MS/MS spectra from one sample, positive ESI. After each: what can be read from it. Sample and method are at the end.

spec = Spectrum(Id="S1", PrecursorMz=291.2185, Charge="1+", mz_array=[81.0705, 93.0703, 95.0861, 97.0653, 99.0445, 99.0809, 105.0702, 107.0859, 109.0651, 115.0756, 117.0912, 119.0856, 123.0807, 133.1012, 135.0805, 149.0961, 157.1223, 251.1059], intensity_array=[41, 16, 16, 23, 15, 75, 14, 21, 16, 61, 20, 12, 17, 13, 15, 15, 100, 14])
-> Small ions: 117.0912 C6H13O2+, 115.0756 C6H11O2+, 99.0809 C6H11O+, 81.0705 C6H9+. Formula: undetermined. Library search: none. Retention time: 3.7 min.

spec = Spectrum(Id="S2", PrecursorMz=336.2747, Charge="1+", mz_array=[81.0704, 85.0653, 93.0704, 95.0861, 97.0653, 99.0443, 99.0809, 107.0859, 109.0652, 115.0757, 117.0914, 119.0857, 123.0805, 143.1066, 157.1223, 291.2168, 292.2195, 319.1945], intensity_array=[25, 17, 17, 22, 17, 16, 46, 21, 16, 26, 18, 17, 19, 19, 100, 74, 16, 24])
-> Neutral losses: C2H7N to 291.2168. Tentative formulas, best first: C17H38NO5+ 0.58. Assuming C17H38NO5+: assigned ions: 291.2168 C15H31O5+, 157.1223 C9H17O2+, 143.1066 C8H15O2+, 123.0805 C8H11O+, 119.0857 C9H11+, 117.0914 C6H13O2+, 115.0757 C6H11O2+, 109.0652 C7H9O+, 107.0859 C8H11+, 99.0809 C6H11O+, 99.0443 C5H7O2+, 97.0653 C6H9O+, 95.0861 C7H11+, 93.0704 C7H9+, 85.0653 C5H9O+, 81.0704 C6H9+. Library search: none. Retention time: 3.7 min.

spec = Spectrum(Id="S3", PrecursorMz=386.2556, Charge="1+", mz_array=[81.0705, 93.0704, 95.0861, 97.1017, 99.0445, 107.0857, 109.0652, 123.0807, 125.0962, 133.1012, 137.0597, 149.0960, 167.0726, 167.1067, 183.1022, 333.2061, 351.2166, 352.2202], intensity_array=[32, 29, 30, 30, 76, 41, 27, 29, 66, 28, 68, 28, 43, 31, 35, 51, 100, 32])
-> Tentative composition C20H36NO6+. A better scan would help confirm this. Retention time: 3.8 min.
Annotated peaks: 81.0705 C6H9+; 93.0704 C7H9+; 95.0861 C7H11+; 97.1017 C7H13+; 99.0445 C5H7O2+; 107.0857 C8H11+; 109.0652 C7H9O+; 123.0807 C8H11O+; 125.0962 C8H13O+; 137.0597 C8H9O2+; 149.0960 C10H13O+; 167.0726 C12H9N+•; 167.1067 C10H15O2+; 183.1022 C10H15O3+; 333.2061 C20H29O4+ (2 H2O + NH3 lost); 351.2166 C20H31O5+ (H2O + NH3 lost)

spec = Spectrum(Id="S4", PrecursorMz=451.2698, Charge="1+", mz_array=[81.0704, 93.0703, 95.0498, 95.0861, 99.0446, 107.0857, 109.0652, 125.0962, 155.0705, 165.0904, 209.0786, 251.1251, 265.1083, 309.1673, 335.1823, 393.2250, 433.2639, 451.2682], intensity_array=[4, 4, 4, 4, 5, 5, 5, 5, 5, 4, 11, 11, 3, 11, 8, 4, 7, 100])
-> Small ions: 155.0705 C8H11O3+, 109.0652 C7H9O+, 107.0857 C8H11+, 99.0446 C5H7O2+, 95.0861 C7H11+, 95.0498 C6H7O+, 93.0703 C7H9+, 81.0704 C6H9+. Formula: undetermined. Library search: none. Retention time: 3.8 min.

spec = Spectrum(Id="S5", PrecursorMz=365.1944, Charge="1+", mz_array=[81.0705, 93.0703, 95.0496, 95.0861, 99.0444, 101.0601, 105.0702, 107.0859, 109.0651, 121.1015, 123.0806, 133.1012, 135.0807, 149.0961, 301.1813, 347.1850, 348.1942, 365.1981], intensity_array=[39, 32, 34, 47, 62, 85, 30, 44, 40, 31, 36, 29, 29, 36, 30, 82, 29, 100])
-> Tentative composition C20H29O6+. Retention time: 3.8 min.
Annotated peaks: 81.0705 C6H9+; 93.0703 C7H9+; 95.0496 C6H7O+; 95.0861 C7H11+; 99.0444 C5H7O2+; 101.0601 C5H9O2+; 105.0702 C8H9+; 107.0859 C8H11+; 109.0651 C7H9O+; 121.1015 C9H13+; 123.0806 C8H11O+; 135.0807 C9H11O+; 149.0961 C10H13O+; 301.1813 C19H25O3+ (CH2O2 + H2O lost); 347.1850 C20H27O5+ (H2O lost); 348.1942 C20H28O5+•; 365.1981 precursor

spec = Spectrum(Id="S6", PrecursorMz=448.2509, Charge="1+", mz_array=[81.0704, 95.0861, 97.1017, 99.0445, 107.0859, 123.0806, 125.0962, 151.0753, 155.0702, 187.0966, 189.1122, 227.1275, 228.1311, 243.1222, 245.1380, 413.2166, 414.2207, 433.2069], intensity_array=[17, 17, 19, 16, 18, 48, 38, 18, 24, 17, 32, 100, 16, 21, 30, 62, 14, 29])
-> Tentative composition C21H38NO9+. Retention time: 3.8 min.
Annotated peaks: 81.0704 C6H9+; 95.0861 C7H11+; 97.1017 C7H13+; 99.0445 C5H7O2+; 107.0859 C8H11+; 123.0806 C8H11O+; 125.0962 C8H13O+; 151.0753 C9H11O2+; 155.0702 C8H11O3+; 187.0966 C9H15O4+; 189.1122 C9H17O4+; 227.1275 C12H19O4+; 243.1222 C12H19O5+; 245.1380 C12H21O5+; 413.2166 C21H33O8+ (H2O + NH3 lost)

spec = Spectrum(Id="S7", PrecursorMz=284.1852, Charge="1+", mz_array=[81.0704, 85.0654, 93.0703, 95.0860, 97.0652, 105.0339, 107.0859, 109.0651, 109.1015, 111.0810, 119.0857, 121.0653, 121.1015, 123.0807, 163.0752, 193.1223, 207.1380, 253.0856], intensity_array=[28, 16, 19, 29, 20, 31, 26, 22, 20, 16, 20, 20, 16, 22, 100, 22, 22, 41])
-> Ion C15H26NO4+, likely [M+NH4]+ of C15H22O4; structure open. Retention time: 3.8 min.
Annotated peaks: 81.0704 C6H9+; 85.0654 C5H9O+ (C10H17NO3 lost); 93.0703 C7H9+ (C8H17NO4 lost); 95.0860 C7H11+ (C8H15NO4 lost); 97.0652 C6H9O+ (C9H17NO3 lost); 105.0339 C7H5O+ (C8H21NO3 lost); 107.0859 C8H11+ (C7H15NO4 lost); 109.0651 C7H9O+ (C8H17NO3 lost); 109.1015 C8H13+ (C7H13NO4 lost); 111.0810 C7H11O+ (C8H15NO3 lost); 119.0857 C9H11+ (C6H15NO4 lost); 121.0653 C8H9O+ (C7H17NO3 lost); 121.1015 C9H13+ (C6H13NO4 lost); 123.0807 C8H11O+ (C7H15NO3 lost); 193.1223 C12H17O2+ (C3H9NO2 lost); 207.1380 C13H19O2+ (C2H7NO2 lost)

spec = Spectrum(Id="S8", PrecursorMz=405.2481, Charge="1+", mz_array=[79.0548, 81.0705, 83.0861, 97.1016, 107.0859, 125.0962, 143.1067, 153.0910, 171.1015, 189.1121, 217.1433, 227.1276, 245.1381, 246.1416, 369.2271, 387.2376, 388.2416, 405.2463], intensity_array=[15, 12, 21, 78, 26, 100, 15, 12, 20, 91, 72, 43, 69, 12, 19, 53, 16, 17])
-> Tentative composition C20H37O8+. Retention time: 3.8 min.
Annotated peaks: 79.0548 C6H7+; 81.0705 C6H9+; 83.0861 C6H11+; 97.1016 C7H13+; 107.0859 C8H11+; 125.0962 C8H13O+; 143.1067 C8H15O2+; 153.0910 C9H13O2+; 171.1015 C9H15O3+; 189.1121 C9H17O4+; 217.1433 C11H21O4+ (C9H16O4 lost); 227.1276 C12H19O4+ (C8H18O4 lost); 245.1381 C12H21O5+ (C8H16O3 lost); 369.2271 C20H33O6+ (2 H2O lost); 387.2376 C20H35O7+ (H2O lost); 405.2463 precursor

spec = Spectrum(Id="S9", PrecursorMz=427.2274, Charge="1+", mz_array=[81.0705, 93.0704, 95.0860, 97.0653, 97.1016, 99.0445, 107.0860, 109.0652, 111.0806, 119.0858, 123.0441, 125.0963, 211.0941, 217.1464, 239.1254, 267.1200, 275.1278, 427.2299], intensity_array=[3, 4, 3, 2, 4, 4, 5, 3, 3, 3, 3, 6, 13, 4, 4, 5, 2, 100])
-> Tentative composition C20H36NaO8+. Retention time: 3.8 min.
Annotated peaks: 81.0705 C6H9+; 93.0704 C7H9+; 95.0860 C7H11+; 97.0653 C6H9O+; 97.1016 C7H13+; 99.0445 C5H7O2+; 107.0860 C8H11+; 109.0652 C7H9O+; 111.0806 C7H11O+; 119.0858 C9H11+; 123.0441 C7H7O2+; 125.0963 C8H13O+; 211.0941 C9H16NaO4+; 239.1254 C11H20NaO4+ (C9H16O4 lost); 267.1200 C12H20NaO5+ (C8H16O3 lost); 427.2299 precursor

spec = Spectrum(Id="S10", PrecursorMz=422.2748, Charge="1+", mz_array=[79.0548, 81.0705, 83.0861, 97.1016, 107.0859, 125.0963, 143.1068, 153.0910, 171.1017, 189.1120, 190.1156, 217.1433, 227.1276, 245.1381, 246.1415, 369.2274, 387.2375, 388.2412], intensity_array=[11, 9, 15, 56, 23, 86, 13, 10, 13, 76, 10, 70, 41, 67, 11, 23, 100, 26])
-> Tentative composition C20H40NO8+. Retention time: 3.8 min.
Annotated peaks: 79.0548 C6H7+; 81.0705 C6H9+; 83.0861 C6H11+; 97.1016 C7H13+; 107.0859 C8H11+; 125.0963 C8H13O+; 143.1068 C8H15O2+; 153.0910 C9H13O2+; 171.1017 C9H15O3+; 189.1120 C9H17O4+; 217.1433 C11H21O4+; 227.1276 C12H19O4+ (C8H21NO4 lost); 245.1381 C12H21O5+ (C8H19NO3 lost); 369.2274 C20H33O6+ (2 H2O + NH3 lost); 387.2375 C20H35O7+ (H2O + NH3 lost)

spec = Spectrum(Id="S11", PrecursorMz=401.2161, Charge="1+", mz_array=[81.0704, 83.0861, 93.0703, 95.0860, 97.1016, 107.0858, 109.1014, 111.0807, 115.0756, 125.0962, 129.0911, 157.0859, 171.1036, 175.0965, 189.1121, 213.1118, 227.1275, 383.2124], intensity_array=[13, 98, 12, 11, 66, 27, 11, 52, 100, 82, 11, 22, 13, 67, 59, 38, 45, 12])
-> Tentative formulas, best first: C20H33O8+ 0.75. If right, neutral C20H32O8, [M+H]+. Assuming C20H33O8+: fragment formulas: 227.1275 C12H19O4+, 213.1118 C11H17O4+, 189.1121 C9H17O4+, 175.0965 C8H15O4+, 157.0859 C8H13O3+, 129.0911 C7H13O2+, 125.0962 C8H13O+, 115.0756 C6H11O2+, 111.0807 C7H11O+, 109.1014 C8H13+, 107.0858 C8H11+, 97.1016 C7H13+, 95.0860 C7H11+, 93.0703 C7H9+, 83.0861 C6H11+, 81.0704 C6H9+. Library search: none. Retention time: 3.8 min.

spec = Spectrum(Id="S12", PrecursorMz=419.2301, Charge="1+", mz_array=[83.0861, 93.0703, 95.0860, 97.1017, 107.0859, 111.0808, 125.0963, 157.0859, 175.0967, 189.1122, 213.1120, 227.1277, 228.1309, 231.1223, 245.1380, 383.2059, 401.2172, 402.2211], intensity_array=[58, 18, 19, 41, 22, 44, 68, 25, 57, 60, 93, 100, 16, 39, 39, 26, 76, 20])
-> Tentative composition C20H35O9+. Retention time: 3.8 min.
Annotated peaks: 83.0861 C6H11+; 93.0703 C7H9+; 95.0860 C7H11+; 97.1017 C7H13+; 107.0859 C8H11+; 111.0808 C7H11O+; 125.0963 C8H13O+; 157.0859 C8H13O3+; 175.0967 C8H15O4+; 189.1122 C9H17O4+; 213.1120 C11H17O4+; 227.1277 C12H19O4+ (C8H16O5 lost); 231.1223 C11H19O5+ (C9H16O4 lost); 245.1380 C12H21O5+ (C8H14O4 lost); 383.2059 C20H31O7+ (2 H2O lost); 401.2172 C20H33O8+ (H2O lost)

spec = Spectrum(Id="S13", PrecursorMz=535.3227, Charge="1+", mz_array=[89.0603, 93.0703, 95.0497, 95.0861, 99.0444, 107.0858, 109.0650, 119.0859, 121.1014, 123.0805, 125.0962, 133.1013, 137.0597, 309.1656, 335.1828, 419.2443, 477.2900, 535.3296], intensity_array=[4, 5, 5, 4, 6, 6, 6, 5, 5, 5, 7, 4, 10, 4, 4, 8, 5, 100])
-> Small ions: 121.1014 C9H13+, 119.0859 C9H11+, 109.0650 C7H9O+, 107.0858 C8H11+, 99.0444 C5H7O2+, 95.0861 C7H11+, 95.0497 C6H7O+, 93.0703 C7H9+, 89.0603 C4H9O2+. Tentative formulas, best first: C25H47N2O10+ 0.27. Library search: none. Retention time: 3.8 min.

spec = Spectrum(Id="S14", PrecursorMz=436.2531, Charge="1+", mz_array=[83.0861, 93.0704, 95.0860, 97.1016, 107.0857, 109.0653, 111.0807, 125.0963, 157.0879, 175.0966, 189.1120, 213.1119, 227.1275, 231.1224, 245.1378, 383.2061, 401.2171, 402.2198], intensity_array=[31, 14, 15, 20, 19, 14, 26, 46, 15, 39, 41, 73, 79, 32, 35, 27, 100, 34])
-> Tentative composition C20H38NO9+. Retention time: 3.9 min.
Annotated peaks: 83.0861 C6H11+; 93.0704 C7H9+; 95.0860 C7H11+; 97.1016 C7H13+; 107.0857 C8H11+; 109.0653 C7H9O+; 111.0807 C7H11O+; 125.0963 C8H13O+; 157.0879 C11H11N+•; 175.0966 C8H15O4+; 189.1120 C9H17O4+; 213.1119 C11H17O4+; 227.1275 C12H19O4+; 231.1224 C11H19O5+; 245.1378 C12H21O5+ (C8H17NO4 lost); 383.2061 C20H31O7+ (2 H2O + NH3 lost); 401.2171 C20H33O8+ (H2O + NH3 lost)

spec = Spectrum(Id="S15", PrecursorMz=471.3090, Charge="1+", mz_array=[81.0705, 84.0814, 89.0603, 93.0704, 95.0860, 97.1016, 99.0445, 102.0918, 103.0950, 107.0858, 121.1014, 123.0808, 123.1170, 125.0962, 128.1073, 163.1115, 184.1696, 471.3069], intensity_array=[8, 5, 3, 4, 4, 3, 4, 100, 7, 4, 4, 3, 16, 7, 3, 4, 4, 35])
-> Tentative composition C24H43N2O7+. A better scan would help confirm this. Retention time: 3.9 min.
Annotated peaks: 81.0705 C6H9+; 84.0814 C5H10N+; 93.0704 C7H9+; 95.0860 C7H11+; 102.0918 C5H12NO+; 107.0858 C8H11+; 121.1014 C9H13+; 123.1170 C9H15+; 125.0962 C8H13O+; 471.3069 precursor

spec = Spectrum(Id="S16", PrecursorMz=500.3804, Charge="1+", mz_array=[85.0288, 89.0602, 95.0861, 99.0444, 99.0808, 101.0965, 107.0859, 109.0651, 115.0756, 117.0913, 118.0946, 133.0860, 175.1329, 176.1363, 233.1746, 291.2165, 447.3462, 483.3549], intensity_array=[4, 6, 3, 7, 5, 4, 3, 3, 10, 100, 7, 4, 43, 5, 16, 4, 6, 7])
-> [M+NH4]+ of C24H50O9, probably PPG (8), CC(O)COC(C)COC(C)COC(C)COC(C)COC(C)COC(C)COC(C)CO. Retention time: 3.9 min.
Annotated peaks: 89.0602 C4H9O2+; 99.0444 C5H7O2+; 99.0808 C6H11O+; 115.0756 C6H11O2+; 117.0913 C6H13O2+; 175.1329 C9H19O3+; 233.1746 C12H25O4+; 483.3549 C24H51O9+ (NH3 lost)
Possible structures for C24H50O9 [M+NH4]+ (probability): PPG (8), CC(O)COC(C)COC(C)COC(C)COC(C)COC(C)COC(C)COC(C)CO: 0.74; OCCCOCCCOCCCOCCCOCCCOCCCOCCCOCCCO: 0.05; CC(O)COC(C)COC(C)COC(C)COCC(C)OCC(C)OCC(C)OCC(C)O: 0.04; other: 0.17

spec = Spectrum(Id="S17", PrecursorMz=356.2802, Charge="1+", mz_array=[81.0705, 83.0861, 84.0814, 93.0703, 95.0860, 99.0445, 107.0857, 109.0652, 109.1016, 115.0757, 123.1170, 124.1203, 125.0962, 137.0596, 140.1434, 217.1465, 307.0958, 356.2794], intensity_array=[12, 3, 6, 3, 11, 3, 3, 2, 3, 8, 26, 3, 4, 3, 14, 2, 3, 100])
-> Tentative composition C20H38NO4+. A better scan would help confirm this. Retention time: 3.9 min.
Annotated peaks: 81.0705 C6H9+; 83.0861 C6H11+; 93.0703 C7H9+; 95.0860 C7H11+; 99.0445 C5H7O2+; 107.0857 C8H11+; 109.0652 C7H9O+; 109.1016 C8H13+; 115.0757 C6H11O2+; 123.1170 C9H15+; 125.0962 C8H13O+; 137.0596 C8H9O2+; 356.2794 precursor

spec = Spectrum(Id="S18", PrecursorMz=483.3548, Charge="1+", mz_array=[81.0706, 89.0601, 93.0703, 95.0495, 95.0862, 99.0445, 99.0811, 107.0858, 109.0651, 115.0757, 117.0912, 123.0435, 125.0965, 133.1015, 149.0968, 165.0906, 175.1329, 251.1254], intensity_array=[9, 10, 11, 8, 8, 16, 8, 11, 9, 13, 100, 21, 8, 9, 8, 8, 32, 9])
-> [M+H]+ of C24H50O9; best candidate, uncertain: PPG (8), CC(O)COC(C)COC(C)COC(C)COC(C)COC(C)COC(C)COC(C)CO. Likely class: Organooxygen compounds. A better scan would help confirm this. Retention time: 3.9 min.
Annotated peaks: 81.0706 C6H9+; 89.0601 C4H9O2+; 93.0703 C7H9+; 95.0495 C6H7O+; 95.0862 C7H11+; 99.0445 C5H7O2+; 99.0811 C6H11O+; 107.0858 C8H11+; 109.0651 C7H9O+; 115.0757 C6H11O2+; 117.0912 C6H13O2+; 123.0435 C7H7O2+; 125.0965 C8H13O+; 149.0968 C10H13O+; 165.0906 C10H13O2+; 175.1329 C9H19O3+
Possible structures for C24H50O9 [M+H]+ (probability): PPG (8), CC(O)COC(C)COC(C)COC(C)COC(C)COC(C)COC(C)COC(C)CO: 0.55; OCCCOCCCOCCCOCCCOCCCOCCCOCCCOCCCO: 0.03; other: 0.42

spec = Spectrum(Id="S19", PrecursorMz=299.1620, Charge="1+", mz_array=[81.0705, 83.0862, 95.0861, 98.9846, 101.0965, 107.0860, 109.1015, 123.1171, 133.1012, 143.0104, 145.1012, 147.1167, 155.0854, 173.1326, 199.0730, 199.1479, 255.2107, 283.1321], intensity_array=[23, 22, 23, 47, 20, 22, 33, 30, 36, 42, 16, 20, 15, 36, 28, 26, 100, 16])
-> Tentative composition C17H24NaO3+. Retention time: 3.9 min.
Annotated peaks: 81.0705 C6H9+; 83.0862 C6H11+; 95.0861 C7H11+; 101.0965 C6H13O+ (C11H11NaO2 lost); 107.0860 C8H11+ (C9H13NaO3 lost); 109.1015 C8H13+ (C9H11NaO3 lost); 123.1171 C9H15+ (C8H9NaO3 lost); 143.0104 C7H4NaO2+ (C10H20O lost); 145.1012 C11H13+ (C6H11NaO3 lost); 147.1167 C11H15+ (C6H9NaO3 lost); 155.0854 C12H11+ (C5H13NaO3 lost); 173.1326 C13H17+ (C4H7NaO3 lost); 199.0730 C11H12NaO2+ (C6H12O lost); 199.1479 C15H19+ (C2H5NaO3 lost); 283.1321 C16H20NaO3+ (CH4 lost)

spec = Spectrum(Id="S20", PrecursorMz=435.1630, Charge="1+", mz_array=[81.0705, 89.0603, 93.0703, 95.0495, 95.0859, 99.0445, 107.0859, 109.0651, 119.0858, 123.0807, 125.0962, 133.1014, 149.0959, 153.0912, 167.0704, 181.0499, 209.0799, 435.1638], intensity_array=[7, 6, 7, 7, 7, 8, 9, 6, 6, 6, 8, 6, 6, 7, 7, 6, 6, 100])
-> Tentative composition C22H27O9+. This ion alone may not settle the call. Retention time: 3.9 min.
Annotated peaks: 81.0705 C6H9+; 89.0603 C4H9O2+; 93.0703 C7H9+; 95.0495 C6H7O+; 95.0859 C7H11+; 99.0445 C5H7O2+; 107.0859 C8H11+; 109.0651 C7H9O+; 119.0858 C9H11+; 123.0807 C8H11O+; 125.0962 C8H13O+; 149.0959 C10H13O+; 153.0912 C9H13O2+; 167.0704 C9H11O3+; 181.0499 C9H9O4+; 209.0799 C11H13O4+; 435.1638 precursor

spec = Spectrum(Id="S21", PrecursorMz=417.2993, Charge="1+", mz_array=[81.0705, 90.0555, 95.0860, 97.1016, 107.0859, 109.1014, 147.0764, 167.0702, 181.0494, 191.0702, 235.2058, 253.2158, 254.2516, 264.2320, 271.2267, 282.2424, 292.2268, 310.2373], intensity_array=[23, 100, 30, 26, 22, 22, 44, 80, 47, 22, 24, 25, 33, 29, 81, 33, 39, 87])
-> Tentative composition C26H41O4+. This ion alone may not settle the call. Retention time: 3.9 min.
Annotated peaks: 81.0705 C6H9+; 95.0860 C7H11+; 97.1016 C7H13+; 107.0859 C8H11+; 109.1014 C8H13+; 167.0702 C9H11O3+; 181.0494 C9H9O4+; 191.0702 C11H11O3+; 235.2058 C16H27O+ (C10H14O3 lost); 253.2158 C16H29O2+ (C10H12O2 lost); 271.2267 C16H31O3+ (C10H10O lost)

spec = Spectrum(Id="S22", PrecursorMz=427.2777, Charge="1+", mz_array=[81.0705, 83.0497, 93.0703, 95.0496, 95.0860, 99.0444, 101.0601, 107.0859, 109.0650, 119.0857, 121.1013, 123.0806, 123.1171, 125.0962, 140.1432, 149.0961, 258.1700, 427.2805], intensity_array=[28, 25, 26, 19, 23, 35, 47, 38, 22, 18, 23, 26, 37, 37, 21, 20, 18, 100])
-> Small ions: 140.1432 C9H18N+, 123.1171 C9H15+, 121.1013 C9H13+, 119.0857 C9H11+, 109.0650 C7H9O+, 107.0859 C8H11+, 101.0601 C5H9O2+, 99.0444 C5H7O2+, 95.0860 C7H11+, 95.0496 C6H7O+, 93.0703 C7H9+, 83.0497 C5H7O+, 81.0705 C6H9+. Formula: undetermined. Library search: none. Retention time: 4.0 min.

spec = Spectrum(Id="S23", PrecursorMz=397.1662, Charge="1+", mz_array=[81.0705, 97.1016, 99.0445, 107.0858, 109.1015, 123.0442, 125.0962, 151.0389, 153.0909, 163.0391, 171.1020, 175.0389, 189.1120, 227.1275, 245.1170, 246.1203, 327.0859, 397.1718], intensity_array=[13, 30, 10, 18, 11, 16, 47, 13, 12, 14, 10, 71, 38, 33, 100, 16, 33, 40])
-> Tentative composition C23H25O6+. Retention time: 4.0 min.
Annotated peaks: 81.0705 C6H9+; 97.1016 C7H13+; 99.0445 C5H7O2+; 107.0858 C8H11+; 109.1015 C8H13+; 123.0442 C7H7O2+; 125.0962 C8H13O+; 151.0389 C8H7O3+; 153.0909 C9H13O2+; 163.0391 C9H7O3+; 171.1020 C9H15O3+; 175.0389 C10H7O3+; 189.1120 C9H17O4+; 227.1275 C12H19O4+ (C11H6O2 lost); 245.1170 C15H17O3+ (C8H8O3 lost); 327.0859 C18H15O6+ (C5H10 lost)

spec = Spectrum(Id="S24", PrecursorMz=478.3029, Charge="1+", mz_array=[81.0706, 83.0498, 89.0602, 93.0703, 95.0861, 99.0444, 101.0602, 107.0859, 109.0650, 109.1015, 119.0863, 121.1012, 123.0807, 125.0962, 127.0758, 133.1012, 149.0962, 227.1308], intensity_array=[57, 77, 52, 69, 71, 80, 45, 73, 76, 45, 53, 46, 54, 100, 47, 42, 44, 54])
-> Tentative composition C23H44NO9+. Retention time: 4.0 min.
Annotated peaks: 81.0706 C6H9+; 83.0498 C5H7O+; 89.0602 C4H9O2+; 93.0703 C7H9+; 95.0861 C7H11+; 99.0444 C5H7O2+; 101.0602 C5H9O2+; 107.0859 C8H11+; 109.0650 C7H9O+; 109.1015 C8H13+; 119.0863 C9H11+; 121.1012 C9H13+; 123.0807 C8H11O+; 125.0962 C8H13O+; 127.0758 C7H11O2+; 149.0962 C10H13O+; 227.1308 C15H17NO+•

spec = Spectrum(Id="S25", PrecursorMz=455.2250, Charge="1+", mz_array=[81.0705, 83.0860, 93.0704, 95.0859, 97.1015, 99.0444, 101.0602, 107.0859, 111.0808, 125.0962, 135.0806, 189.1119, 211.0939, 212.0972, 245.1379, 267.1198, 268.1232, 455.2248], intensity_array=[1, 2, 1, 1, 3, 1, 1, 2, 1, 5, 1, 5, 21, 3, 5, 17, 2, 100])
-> Tentative composition C21H36NaO9+. Retention time: 4.0 min.
Annotated peaks: 81.0705 C6H9+; 83.0860 C6H11+; 93.0704 C7H9+; 95.0859 C7H11+; 97.1015 C7H13+; 99.0444 C5H7O2+; 101.0602 C5H9O2+; 107.0859 C8H11+; 111.0808 C7H11O+; 125.0962 C8H13O+; 135.0806 C9H11O+; 189.1119 C9H17O4+; 211.0939 C9H16NaO4+; 245.1379 C12H21O5+; 267.1198 C12H20NaO5+ (C9H16O4 lost); 455.2248 precursor

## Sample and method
Listed for the study as a whole: Homo sapiens, environmental samples
Acquired on: Orbitrap (Q-Exactive)
Study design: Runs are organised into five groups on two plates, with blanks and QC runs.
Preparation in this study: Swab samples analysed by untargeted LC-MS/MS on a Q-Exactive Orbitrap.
Material: swab
